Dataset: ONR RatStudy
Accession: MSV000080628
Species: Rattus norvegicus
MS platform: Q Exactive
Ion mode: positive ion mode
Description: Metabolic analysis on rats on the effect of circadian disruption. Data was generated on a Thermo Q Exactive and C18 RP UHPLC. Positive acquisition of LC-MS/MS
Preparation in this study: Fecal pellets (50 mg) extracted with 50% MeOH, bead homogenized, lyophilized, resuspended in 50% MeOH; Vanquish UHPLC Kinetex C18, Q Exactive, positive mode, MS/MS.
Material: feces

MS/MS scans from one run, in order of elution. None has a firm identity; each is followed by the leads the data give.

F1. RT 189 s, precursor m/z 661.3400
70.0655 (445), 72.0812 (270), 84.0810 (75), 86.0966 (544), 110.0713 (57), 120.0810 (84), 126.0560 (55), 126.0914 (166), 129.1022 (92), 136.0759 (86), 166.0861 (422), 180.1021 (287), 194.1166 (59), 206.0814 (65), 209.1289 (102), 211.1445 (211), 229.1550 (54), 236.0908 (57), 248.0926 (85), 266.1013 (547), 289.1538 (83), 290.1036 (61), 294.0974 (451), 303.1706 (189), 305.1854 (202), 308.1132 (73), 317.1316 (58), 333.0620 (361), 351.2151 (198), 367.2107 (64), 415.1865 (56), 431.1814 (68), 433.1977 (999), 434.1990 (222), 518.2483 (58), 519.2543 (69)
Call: Fragments with one fitting formula: 126.0560 C6H8NO2+, 120.0810 C8H10N+, 86.0966 C5H12N+, 84.0810 C5H10N+, 72.0812 C4H10N+, 70.0655 C4H8N+. Commonly read as 86.0966 (leucine or isoleucine immonium), 70.0655 (proline immonium), though other structures fit. Formula: undetermined. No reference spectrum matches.

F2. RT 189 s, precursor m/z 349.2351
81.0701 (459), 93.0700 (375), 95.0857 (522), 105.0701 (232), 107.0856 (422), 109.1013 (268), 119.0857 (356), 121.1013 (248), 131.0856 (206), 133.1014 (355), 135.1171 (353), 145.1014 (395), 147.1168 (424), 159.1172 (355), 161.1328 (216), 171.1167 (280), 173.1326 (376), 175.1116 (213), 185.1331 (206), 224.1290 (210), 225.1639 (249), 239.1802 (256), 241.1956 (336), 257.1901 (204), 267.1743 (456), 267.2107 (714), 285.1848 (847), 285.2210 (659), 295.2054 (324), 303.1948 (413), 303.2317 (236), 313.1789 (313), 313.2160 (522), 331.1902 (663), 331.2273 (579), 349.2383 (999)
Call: Tentatively Alfadolone, CC12CC(=O)C3C(CCC4CC(O)CCC43C)C1CCC2C(=O)CO or a related isomer (C21H32O4, [M+H]+).
Ranked candidates: Alfadolone, CC12CC(=O)C3C(CCC4CC(O)CCC43C)C1CCC2C(=O)CO as [M+H]+ (45%); CC(=O)C1CCC2C3CCC4CC(O)C(O)CC4(C)C3C(=O)CC12C as [M+H]+ (7%); CC(=O)C1(O)CCC2C3CCC4CC(O)CCC4(C)C3C(=O)CC21C as [M+H]+ (6%); CC12CCC(O)CC1CCC1C2C(O)CC2(C)C1CCC2(O)C(=O)CO as [M+H-H2O]+ (6%); not listed (36%)
Peak formulas, by exact mass: 81.0701 C6H9+; 93.0700 C7H9+; 95.0857 C7H11+; 105.0701 C8H9+; 107.0856 C8H11+; 109.1013 C8H13+; 119.0857 C9H11+; 121.1013 C9H13+; 131.0856 C10H11+; 133.1014 C10H13+; 135.1171 C10H15+; 145.1014 C11H13+; 147.1168 C11H15+; 159.1172 C12H15+ loss of C9H18O4; 161.1328 C12H17+ loss of C9H16O4; 171.1167 C13H15+ loss of C8H18O4; 173.1326 C13H17+ loss of C8H16O4; 175.1116 C12H15O+ loss of C9H18O3; 185.1331 C14H17+ loss of C7H16O4; 239.1802 C18H23+ loss of C3H10O4; 241.1956 C18H25+ loss of C3H8O4; 257.1901 C18H25O+ loss of C3H8O3; 267.1743 C19H23O+ loss of C2H10O3; 267.2107 C20H27+ loss of CH6O4; 285.1848 C19H25O2+ loss of C2H8O2; 285.2210 C20H29O+ loss of CH2O2 + H2O; 295.2054 C21H27O+ loss of 3 H2O; 303.1948 C19H27O3+ loss of C2H6O; 303.2317 C20H31O2+ loss of CH2O2; 313.2160 C21H29O2+ loss of 2 H2O; 331.2273 C21H31O3+ loss of H2O; 349.2383 C21H33O4+ precursor

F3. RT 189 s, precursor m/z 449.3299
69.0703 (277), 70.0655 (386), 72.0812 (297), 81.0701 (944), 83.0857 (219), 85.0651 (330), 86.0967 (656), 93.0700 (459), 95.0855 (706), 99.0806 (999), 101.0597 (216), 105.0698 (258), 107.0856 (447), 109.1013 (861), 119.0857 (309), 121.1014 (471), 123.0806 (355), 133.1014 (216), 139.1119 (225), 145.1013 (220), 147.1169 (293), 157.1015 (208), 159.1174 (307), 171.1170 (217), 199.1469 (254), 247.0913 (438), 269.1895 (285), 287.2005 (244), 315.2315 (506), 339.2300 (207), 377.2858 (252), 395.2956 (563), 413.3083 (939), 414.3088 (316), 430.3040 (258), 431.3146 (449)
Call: Neutral losses: 2 H2O to 413.3083. Fragments with one fitting formula: 171.1170 C13H15+, 159.1174 C12H15+, 157.1015 C12H13+, 147.1169 C11H15+, 145.1013 C11H13+, 133.1014 C10H13+, 121.1014 C9H13+, 119.0857 C9H11+, 109.1013 C8H13+, 107.0856 C8H11+, 105.0698 C8H9+, 95.0855 C7H11+, 93.0700 C7H9+, 86.0967 C5H12N+, 85.0651 C5H9O+, 83.0857 C6H11+, 81.0701 C6H9+, 72.0812 C4H10N+, 70.0655 C4H8N+, 69.0703 C5H9+. Commonly read as 86.0967 (leucine or isoleucine immonium), 70.0655 (proline immonium), though other structures fit. Formula: undetermined. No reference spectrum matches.

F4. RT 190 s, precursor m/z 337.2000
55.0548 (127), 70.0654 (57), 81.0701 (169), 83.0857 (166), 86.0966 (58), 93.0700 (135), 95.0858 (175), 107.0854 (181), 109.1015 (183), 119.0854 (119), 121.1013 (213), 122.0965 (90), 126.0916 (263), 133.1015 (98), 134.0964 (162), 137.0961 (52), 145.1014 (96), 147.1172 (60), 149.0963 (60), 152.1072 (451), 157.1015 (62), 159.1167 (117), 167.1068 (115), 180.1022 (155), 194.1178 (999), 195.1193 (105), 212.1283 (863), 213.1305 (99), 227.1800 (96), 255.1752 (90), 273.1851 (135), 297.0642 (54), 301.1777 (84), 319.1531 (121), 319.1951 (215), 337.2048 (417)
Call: The ion is C19H29O5+. This scan alone may not settle the call. Much of the strong signal is not assigned to this ion.

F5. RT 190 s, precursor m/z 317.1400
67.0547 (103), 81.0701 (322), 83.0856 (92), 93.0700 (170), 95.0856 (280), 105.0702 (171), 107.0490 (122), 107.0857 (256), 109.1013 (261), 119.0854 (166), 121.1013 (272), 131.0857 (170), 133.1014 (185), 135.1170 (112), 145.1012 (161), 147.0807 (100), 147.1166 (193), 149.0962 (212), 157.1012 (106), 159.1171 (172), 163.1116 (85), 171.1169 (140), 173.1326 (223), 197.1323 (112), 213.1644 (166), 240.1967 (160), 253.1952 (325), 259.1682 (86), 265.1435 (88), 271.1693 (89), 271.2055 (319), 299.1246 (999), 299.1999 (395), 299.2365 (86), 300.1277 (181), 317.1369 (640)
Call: Tentative composition C18H21O5+. This spectrum alone may not be enough to confirm it.
Peak formulas, by exact mass: 67.0547 C5H7+; 81.0701 C6H9+; 83.0856 C6H11+; 93.0700 C7H9+; 95.0856 C7H11+; 105.0702 C8H9+; 107.0490 C7H7O+; 107.0857 C8H11+; 109.1013 C8H13+; 119.0854 C9H11+ loss of C9H10O5; 121.1013 C9H13+ loss of C9H8O5; 131.0857 C10H11+ loss of C8H10O5; 133.1014 C10H13+ loss of C8H8O5; 135.1170 C10H15+ loss of C8H6O5; 145.1012 C11H13+ loss of C7H8O5; 147.0807 C10H11O+ loss of C8H10O4; 147.1166 C11H15+ loss of C7H6O5; 149.0962 C10H13O+ loss of C8H8O4; 157.1012 C12H13+ loss of C6H8O5; 159.1171 C12H15+ loss of C6H6O5; 163.1116 C11H15O+ loss of C7H6O4; 171.1169 C13H15+ loss of C5H6O5; 173.1326 C13H17+ loss of C5H4O5; 197.1323 C15H17+ loss of C3H4O5; 317.1369 C18H21O5+ precursor

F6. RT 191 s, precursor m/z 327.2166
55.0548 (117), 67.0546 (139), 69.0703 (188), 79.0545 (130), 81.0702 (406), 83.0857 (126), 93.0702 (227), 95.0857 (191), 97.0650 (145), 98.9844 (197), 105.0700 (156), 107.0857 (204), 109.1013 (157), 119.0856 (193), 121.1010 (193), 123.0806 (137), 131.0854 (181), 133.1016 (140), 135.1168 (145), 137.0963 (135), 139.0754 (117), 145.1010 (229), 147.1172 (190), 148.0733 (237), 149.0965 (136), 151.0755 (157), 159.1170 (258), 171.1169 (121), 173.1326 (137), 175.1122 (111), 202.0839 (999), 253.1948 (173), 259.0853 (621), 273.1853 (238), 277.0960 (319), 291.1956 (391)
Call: Ion C18H31O5+, likely [M+H]+ of C18H30O5; structure open.
Peak formulas, by exact mass: 55.0548 C4H7+; 67.0546 C5H7+; 69.0703 C5H9+; 79.0545 C6H7+; 81.0702 C6H9+; 83.0857 C6H11+; 93.0702 C7H9+; 95.0857 C7H11+; 97.0650 C6H9O+; 105.0700 C8H9+; 107.0857 C8H11+; 109.1013 C8H13+; 119.0856 C9H11+; 121.1010 C9H13+; 123.0806 C8H11O+; 131.0854 C10H11+ loss of C8H20O5; 133.1016 C10H13+ loss of C8H18O5; 135.1168 C10H15+ loss of C8H16O5; 137.0963 C9H13O+ loss of C9H18O4; 139.0754 C8H11O2+ loss of C10H20O3; 145.1010 C11H13+ loss of C7H18O5; 147.1172 C11H15+ loss of C7H16O5; 149.0965 C10H13O+ loss of C8H18O4; 151.0755 C9H11O2+ loss of C9H20O3; 159.1170 C12H15+ loss of C6H16O5; 171.1169 C13H15+ loss of C5H16O5; 173.1326 C13H17+ loss of C5H14O5; 175.1122 C12H15O+ loss of C6H16O4; 273.1853 C18H25O2+ loss of 3 H2O; 291.1956 C18H27O3+ loss of 2 H2O

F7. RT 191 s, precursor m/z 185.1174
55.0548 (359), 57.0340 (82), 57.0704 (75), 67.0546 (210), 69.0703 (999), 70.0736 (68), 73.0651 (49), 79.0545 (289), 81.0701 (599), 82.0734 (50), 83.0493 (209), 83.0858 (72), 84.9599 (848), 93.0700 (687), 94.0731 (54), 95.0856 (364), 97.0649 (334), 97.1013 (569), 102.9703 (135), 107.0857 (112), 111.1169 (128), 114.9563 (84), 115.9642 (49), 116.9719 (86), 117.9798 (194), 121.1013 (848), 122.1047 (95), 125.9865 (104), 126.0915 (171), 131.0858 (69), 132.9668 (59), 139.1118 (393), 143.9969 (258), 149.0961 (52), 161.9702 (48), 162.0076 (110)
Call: Ion C10H17O3+, likely [M+H]+ of C10H16O3; structure open.
Ranked candidates: Sebacic acid, O=C(O)CCCCCCCCC(=O)O as [M+H-H2O]+ (7%); oxacycloundecane-2,3-dione, O=C1CCCCCCCCOC1=O as [M+H]+ (7%); 9-methyloxecane-2,8-dione, CC1COC(=O)CCCCCC1=O as [M+H]+ (5%); oxacycloundecane-2,11-dione, O=C1CCCCCCCCC(=O)O1 as [M+H]+ (4%); 3-pentyloxane-2,6-dione, CCCCCC1CCC(=O)OC1=O as [M+H]+ (3%); not listed (74%)
Peak formulas, by exact mass: 55.0548 C4H7+ loss of C6H10O3; 57.0340 C3H5O+ loss of C7H12O2; 57.0704 C4H9+ loss of C6H8O3; 67.0546 C5H7+ loss of C5H10O3; 69.0703 C5H9+ loss of C5H8O3; 73.0651 C4H9O+ loss of C6H8O2; 79.0545 C6H7+ loss of C4H10O3; 81.0701 C6H9+ loss of C4H8O3; 83.0493 C5H7O+ loss of C5H10O2; 83.0858 C6H11+ loss of C4H6O3; 93.0700 C7H9+ loss of C3H8O3; 95.0856 C7H11+ loss of C3H6O3; 97.0649 C6H9O+ loss of C4H8O2; 97.1013 C7H13+ loss of C3H4O3; 107.0857 C8H11+ loss of C2H6O3; 111.1169 C8H15+ loss of C2H2O3; 121.1013 C9H13+ loss of CH2O2 + H2O; 131.0858 C10H11+ loss of 3 H2O; 139.1118 C9H15O+ loss of CH2O2; 149.0961 C10H13O+ loss of 2 H2O

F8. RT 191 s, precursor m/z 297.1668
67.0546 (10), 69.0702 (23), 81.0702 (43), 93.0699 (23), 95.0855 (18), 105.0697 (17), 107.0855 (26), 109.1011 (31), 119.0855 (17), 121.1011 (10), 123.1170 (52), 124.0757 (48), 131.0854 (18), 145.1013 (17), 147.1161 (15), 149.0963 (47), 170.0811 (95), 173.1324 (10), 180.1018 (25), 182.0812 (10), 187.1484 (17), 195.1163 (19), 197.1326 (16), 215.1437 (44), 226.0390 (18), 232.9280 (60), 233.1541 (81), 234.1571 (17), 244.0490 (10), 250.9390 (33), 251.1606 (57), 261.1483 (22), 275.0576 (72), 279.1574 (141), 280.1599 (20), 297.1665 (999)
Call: Tentative composition C14H26NaO5+. This scan alone may not settle the call.

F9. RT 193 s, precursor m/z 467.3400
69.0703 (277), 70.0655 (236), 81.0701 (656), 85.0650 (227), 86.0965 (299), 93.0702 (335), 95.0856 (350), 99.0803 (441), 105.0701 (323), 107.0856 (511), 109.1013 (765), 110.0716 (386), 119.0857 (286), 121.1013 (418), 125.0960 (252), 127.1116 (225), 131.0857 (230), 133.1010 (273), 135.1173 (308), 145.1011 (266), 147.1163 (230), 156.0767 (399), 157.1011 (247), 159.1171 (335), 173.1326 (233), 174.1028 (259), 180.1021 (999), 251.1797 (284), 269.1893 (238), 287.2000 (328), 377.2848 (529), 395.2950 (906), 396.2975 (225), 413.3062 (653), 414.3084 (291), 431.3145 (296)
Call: Fragments with one fitting formula: 173.1326 C13H17+, 159.1171 C12H15+, 157.1011 C12H13+, 147.1163 C11H15+, 145.1011 C11H13+, 135.1173 C10H15+, 133.1010 C10H13+, 131.0857 C10H11+, 121.1013 C9H13+, 119.0857 C9H11+, 109.1013 C8H13+, 107.0856 C8H11+, 105.0701 C8H9+, 95.0856 C7H11+, 93.0702 C7H9+, 86.0965 C5H12N+, 81.0701 C6H9+, 70.0655 C4H8N+, 69.0703 C5H9+. Commonly read as 86.0965 (leucine or isoleucine immonium), 70.0655 (proline immonium), though other structures fit. Formula: undetermined. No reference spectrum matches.

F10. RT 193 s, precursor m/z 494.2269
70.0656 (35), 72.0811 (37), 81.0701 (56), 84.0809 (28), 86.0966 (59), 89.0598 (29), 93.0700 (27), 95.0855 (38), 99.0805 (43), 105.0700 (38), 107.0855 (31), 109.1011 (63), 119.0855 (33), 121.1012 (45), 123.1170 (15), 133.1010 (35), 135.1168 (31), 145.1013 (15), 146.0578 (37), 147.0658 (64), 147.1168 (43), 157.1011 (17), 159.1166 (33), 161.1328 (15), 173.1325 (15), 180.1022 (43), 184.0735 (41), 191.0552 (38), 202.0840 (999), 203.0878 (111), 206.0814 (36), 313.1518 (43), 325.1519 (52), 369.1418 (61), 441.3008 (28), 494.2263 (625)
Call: Fragments with one fitting formula: 109.1011 C8H13+, 86.0966 C5H12N+, 81.0701 C6H9+. Formula: undetermined. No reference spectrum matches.

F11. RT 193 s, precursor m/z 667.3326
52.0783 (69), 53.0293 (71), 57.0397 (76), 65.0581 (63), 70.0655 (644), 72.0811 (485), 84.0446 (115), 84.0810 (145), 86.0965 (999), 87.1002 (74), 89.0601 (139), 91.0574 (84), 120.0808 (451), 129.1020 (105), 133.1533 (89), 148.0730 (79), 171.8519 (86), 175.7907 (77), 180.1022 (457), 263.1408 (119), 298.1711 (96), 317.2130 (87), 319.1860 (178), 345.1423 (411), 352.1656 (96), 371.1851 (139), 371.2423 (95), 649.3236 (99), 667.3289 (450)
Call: Ion C33H48N4NaO9+, likely [M+Na]+ of C33H48N4O9; structure open. This scan alone may not settle the call.
Peak formulas, by exact mass: 70.0655 C4H8N+; 72.0811 C4H10N+; 84.0446 C4H6NO+; 84.0810 C5H10N+; 86.0965 C5H12N+; 120.0808 C8H10N+; 129.1020 C6H13N2O+; 148.0730 C7H11NNaO+; 180.1022 C10H14NO2+; 317.2130 C20H29O3+; 649.3236 C33H46N4NaO8+ loss of H2O; 667.3289 C33H48N4NaO9+ precursor

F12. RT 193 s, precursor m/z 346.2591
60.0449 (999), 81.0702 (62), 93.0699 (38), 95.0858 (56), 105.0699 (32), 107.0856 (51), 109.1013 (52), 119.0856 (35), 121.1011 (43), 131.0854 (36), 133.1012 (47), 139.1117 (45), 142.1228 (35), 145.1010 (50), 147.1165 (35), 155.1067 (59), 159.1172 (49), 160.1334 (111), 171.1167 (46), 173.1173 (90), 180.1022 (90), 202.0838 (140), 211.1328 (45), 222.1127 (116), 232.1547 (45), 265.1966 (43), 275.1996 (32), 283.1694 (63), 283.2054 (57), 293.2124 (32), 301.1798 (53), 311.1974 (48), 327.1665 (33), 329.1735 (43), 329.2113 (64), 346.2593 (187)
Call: Tentative composition C18H36NO5+. This scan alone may not settle the call.
Peak formulas, by exact mass: 60.0449 C2H6NO+; 81.0702 C6H9+; 95.0858 C7H11+; 107.0856 C8H11+; 109.1013 C8H13+; 121.1011 C9H13+; 133.1012 C10H13+; 139.1117 C9H15O+; 145.1010 C11H13+; 155.1067 C9H15O2+ loss of C9H21NO3; 159.1172 C12H15+ loss of C6H21NO5; 160.1334 C8H18NO2+ loss of C10H18O3; 171.1167 C13H15+ loss of C5H21NO5; 173.1173 C9H17O3+ loss of C9H19NO2; 180.1022 C10H14NO2+ loss of C8H22O3; 232.1547 C11H22NO4+ loss of C7H14O; 346.2593 C18H36NO5+ precursor

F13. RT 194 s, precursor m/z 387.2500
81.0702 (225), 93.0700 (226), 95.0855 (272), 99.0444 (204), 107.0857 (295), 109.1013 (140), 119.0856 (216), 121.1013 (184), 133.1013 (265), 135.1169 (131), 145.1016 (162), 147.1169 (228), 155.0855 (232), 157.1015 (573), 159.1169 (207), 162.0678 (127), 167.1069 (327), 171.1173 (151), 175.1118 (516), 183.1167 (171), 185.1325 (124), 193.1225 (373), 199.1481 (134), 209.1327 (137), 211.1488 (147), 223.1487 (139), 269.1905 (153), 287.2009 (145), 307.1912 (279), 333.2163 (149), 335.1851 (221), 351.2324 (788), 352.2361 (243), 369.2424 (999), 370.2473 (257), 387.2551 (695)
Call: Tentative composition C24H35O4+.
Peak formulas, by exact mass: 81.0702 C6H9+; 93.0700 C7H9+; 95.0855 C7H11+; 99.0444 C5H7O2+; 107.0857 C8H11+; 109.1013 C8H13+; 119.0856 C9H11+; 121.1013 C9H13+; 133.1013 C10H13+; 135.1169 C10H15+; 145.1016 C11H13+; 147.1169 C11H15+; 155.0855 C12H11+; 157.1015 C12H13+; 159.1169 C12H15+; 162.0678 C10H10O2+•; 167.1069 C10H15O2+; 171.1173 C13H15+; 175.1118 C12H15O+; 183.1167 C14H15+; 185.1325 C14H17+; 193.1225 C12H17O2+ loss of C12H18O2; 199.1481 C15H19+ loss of C9H16O4; 209.1327 C16H17+ loss of C8H18O4; 211.1488 C16H19+ loss of C8H16O4; 223.1487 C17H19+ loss of C7H16O4; 269.1905 C19H25O+ loss of C5H10O3; 287.2009 C19H27O2+ loss of C5H8O2; 307.1912 C18H27O4+ loss of C6H8; 351.2324 C24H31O2+ loss of 2 H2O; 369.2424 C24H33O3+ loss of H2O; 387.2551 C24H35O4+ precursor

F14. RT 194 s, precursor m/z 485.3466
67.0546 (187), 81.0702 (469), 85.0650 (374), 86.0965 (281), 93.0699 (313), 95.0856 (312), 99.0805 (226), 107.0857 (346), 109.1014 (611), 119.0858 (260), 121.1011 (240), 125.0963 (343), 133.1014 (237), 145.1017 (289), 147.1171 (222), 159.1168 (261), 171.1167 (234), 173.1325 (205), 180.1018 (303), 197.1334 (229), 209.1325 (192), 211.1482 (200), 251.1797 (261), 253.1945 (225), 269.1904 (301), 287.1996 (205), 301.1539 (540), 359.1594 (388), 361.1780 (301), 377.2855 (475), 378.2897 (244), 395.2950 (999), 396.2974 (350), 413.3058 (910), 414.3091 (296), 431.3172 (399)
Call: Neutral losses: 3 H2O to 431.3172. Fragments with one fitting formula: 173.1325 C13H17+, 171.1167 C13H15+, 159.1168 C12H15+, 147.1171 C11H15+, 145.1017 C11H13+, 133.1014 C10H13+, 121.1011 C9H13+, 119.0858 C9H11+, 109.1014 C8H13+, 107.0857 C8H11+, 95.0856 C7H11+, 93.0699 C7H9+, 86.0965 C5H12N+, 81.0702 C6H9+, 67.0546 C5H7+. Commonly read as 86.0965 (leucine or isoleucine immonium), though other structures fit. Formula: undetermined. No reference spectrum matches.

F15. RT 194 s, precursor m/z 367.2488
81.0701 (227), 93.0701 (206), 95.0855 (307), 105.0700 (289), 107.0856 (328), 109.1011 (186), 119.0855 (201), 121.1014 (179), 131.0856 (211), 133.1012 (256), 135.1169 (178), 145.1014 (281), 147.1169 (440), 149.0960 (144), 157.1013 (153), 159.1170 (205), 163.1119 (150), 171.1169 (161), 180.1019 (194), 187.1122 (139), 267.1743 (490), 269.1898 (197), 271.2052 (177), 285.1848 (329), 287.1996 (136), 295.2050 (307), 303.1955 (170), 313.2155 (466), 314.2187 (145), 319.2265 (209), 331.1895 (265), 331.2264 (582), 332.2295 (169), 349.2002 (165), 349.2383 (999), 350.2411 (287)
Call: Tentatively CC12CCC(O)CC1CCC1C2C(O)CC2(C)C1CCC2(O)C(=O)CO or a related isomer (C21H34O5, [M+H]+).
Ranked candidates for C21H34O5 [M+H]+: CC12CCC(O)CC1CCC1C2C(O)CC2(C)C1CCC2(O)C(=O)CO (37%); not listed (63%)
Peak formulas, by exact mass: 81.0701 C6H9+; 93.0701 C7H9+; 95.0855 C7H11+; 105.0700 C8H9+; 107.0856 C8H11+; 109.1011 C8H13+; 119.0855 C9H11+; 121.1014 C9H13+; 131.0856 C10H11+; 133.1012 C10H13+; 135.1169 C10H15+; 145.1014 C11H13+; 147.1169 C11H15+; 149.0960 C10H13O+; 157.1013 C12H13+; 159.1170 C12H15+; 163.1119 C11H15O+; 171.1169 C13H15+ loss of C8H20O5; 187.1122 C13H15O+ loss of C8H20O4; 267.1743 C19H23O+ loss of C2H12O4; 269.1898 C19H25O+ loss of C2H10O4; 271.2052 C19H27O+ loss of C2H8O4; 285.1848 C19H25O2+ loss of C2H10O3; 287.1996 C19H27O2+ loss of C2H8O3; 295.2050 C21H27O+ loss of H8O4; 303.1955 C19H27O3+ loss of C2H8O2; 313.2155 C21H29O2+ loss of 3 H2O; 319.2265 C20H31O3+ loss of CH4O2; 331.2264 C21H31O3+ loss of 2 H2O; 349.2383 C21H33O4+ loss of H2O

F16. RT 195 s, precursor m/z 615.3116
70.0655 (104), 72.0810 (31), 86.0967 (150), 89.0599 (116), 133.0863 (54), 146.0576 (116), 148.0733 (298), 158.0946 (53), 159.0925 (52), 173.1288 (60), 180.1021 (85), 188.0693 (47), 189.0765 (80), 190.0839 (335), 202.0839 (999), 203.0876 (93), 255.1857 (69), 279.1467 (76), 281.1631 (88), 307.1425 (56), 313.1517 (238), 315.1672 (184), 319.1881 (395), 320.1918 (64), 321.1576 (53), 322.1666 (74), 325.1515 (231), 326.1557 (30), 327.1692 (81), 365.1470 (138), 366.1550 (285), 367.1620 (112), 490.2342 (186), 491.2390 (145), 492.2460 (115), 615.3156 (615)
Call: [M+Na]+ of C33H44N4O6; best candidate, uncertain: Urobilinogen, CCC1=C(C)C(Cc2[nH]c(Cc3[nH]c(CC4NC(=O)C(C)=C4CC)c(C)c3CCC(=O)O)c(CCC(=O)O)c2C)NC1=O. Likely class: Tetrapyrroles and derivatives.
Ranked candidates for C33H44N4O6 [M+Na]+: Urobilinogen, CCC1=C(C)C(Cc2[nH]c(Cc3[nH]c(CC4NC(=O)C(C)=C4CC)c(C)c3CCC(=O)O)c(CCC(=O)O)c2C)NC1=O (62%); CCC1=C(C)C(Cc2[nH]c(Cc3[nH]c(CC4NC(=O)C(CC)=C4C)c(C)c3CCC(=O)O)c(CCC(=O)O)c2C)NC1=O (4%); not listed (34%)
Peak formulas, by exact mass: 70.0655 C4H8N+; 86.0967 C5H12N+; 146.0576 C7H9NNaO+; 148.0733 C7H11NNaO+; 158.0946 C9H13NNa+; 159.0925 C10H11N2+; 173.1288 C8H17N2O2+; 180.1021 C10H14NO2+; 190.0839 C9H13NNaO2+; 202.0839 C10H13NNaO2+; 255.1857 C17H23N2+; 281.1631 C16H22N2NaO+; 322.1666 C17H24NO5+; 491.2390 C28H36NaO6+ loss of C5H8N4; 492.2460 C26H35N3NaO5+ loss of C7H9NO; 615.3156 C33H44N4NaO6+ precursor
